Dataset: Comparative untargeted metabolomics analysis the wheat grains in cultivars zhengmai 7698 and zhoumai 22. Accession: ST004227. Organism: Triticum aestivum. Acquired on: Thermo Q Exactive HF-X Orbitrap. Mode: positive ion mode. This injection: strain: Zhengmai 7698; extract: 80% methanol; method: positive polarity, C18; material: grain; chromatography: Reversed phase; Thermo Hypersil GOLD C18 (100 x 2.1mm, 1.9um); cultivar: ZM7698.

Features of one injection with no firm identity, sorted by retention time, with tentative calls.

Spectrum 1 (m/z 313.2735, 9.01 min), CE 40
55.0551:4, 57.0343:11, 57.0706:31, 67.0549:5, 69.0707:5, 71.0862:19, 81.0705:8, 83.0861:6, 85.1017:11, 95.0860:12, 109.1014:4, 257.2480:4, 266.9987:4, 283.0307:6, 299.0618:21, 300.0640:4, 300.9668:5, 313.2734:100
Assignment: Probably MG 16:0, C19H38O4, as [M+H-H2O]+.
Fragment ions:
  55.0551 = C4H7+
  57.0343 = C3H5O+
  57.0706 = C4H9+
  67.0549 = C5H7+
  69.0707 = C5H9+
  71.0862 = C5H11+
  81.0705 = C6H9+
  83.0861 = C6H11+
  85.1017 = C6H13+
  95.0860 = C7H11+
  109.1014 = C8H13+
  257.2480 = C16H33O2+ loss of C3H4O
  313.2734 = precursor

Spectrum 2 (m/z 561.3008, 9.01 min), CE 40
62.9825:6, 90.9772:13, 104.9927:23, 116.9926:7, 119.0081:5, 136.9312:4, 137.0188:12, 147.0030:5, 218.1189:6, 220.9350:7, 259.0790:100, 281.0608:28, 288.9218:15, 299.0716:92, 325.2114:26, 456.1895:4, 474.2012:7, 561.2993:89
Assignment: Unknown. The spectrum may be mixed.

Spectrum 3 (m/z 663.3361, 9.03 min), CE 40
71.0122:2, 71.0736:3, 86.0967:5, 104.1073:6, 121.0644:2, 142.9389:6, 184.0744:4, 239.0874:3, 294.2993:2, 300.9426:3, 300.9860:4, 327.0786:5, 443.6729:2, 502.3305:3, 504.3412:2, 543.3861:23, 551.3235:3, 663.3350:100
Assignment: Fragments with one fitting formula: 104.1073 C5H14NO+, 86.0967 C5H12N+, 71.0122 C3H3O2+.

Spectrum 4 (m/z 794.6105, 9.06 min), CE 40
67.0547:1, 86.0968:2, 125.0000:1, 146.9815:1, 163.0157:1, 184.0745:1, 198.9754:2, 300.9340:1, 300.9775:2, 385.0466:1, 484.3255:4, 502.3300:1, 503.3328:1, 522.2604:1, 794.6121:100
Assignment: Tentative composition C44H85NNaO9+. Another ion of the same compound would help confirm this.
Fragment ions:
  67.0547 = C5H7+
  86.0968 = C5H12N+
  484.3255 = C24H47NNaO7+
  794.6121 = precursor

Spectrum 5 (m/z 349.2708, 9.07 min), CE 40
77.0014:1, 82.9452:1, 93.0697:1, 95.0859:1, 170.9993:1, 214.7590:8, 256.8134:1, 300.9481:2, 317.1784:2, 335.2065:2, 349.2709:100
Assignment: Fragments with one fitting formula: 95.0859 C7H11+, 93.0697 C7H9+.

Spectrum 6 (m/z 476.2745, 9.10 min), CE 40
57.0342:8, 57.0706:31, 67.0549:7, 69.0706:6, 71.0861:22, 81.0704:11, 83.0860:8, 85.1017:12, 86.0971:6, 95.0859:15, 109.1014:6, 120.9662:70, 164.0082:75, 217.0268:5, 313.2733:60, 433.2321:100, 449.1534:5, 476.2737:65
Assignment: Likely formula C21H44NO7P ([M+Na]+, ion C21H44NNaO7P+). Class: Glycerophospholipids.
Fragment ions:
  57.0342 = C3H5O+
  57.0706 = C4H9+
  67.0549 = C5H7+
  69.0706 = C5H9+
  71.0861 = C5H11+
  81.0704 = C6H9+
  83.0860 = C6H11+
  85.1017 = C6H13+
  86.0971 = C5H12N+
  95.0859 = C7H11+
  109.1014 = C8H13+
  164.0082 = C2H8NNaO4P+
  313.2733 = C19H37O3+
  433.2321 = C19H39NaO7P+ loss of C2H5N
  476.2737 = precursor

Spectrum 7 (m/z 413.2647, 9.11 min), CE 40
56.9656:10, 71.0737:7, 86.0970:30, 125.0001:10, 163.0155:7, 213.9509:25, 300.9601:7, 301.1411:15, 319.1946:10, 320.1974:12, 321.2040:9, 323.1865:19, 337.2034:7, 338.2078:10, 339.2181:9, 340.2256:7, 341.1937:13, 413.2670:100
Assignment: Fragments with one fitting formula: 86.0970 C5H12N+.

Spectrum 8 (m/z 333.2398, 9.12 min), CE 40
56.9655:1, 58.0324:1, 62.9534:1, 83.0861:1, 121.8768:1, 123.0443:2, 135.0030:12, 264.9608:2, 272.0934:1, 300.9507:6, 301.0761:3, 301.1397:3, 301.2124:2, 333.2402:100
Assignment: Fragments with one fitting formula: 123.0443 C7H7O2+, 83.0861 C6H11+.
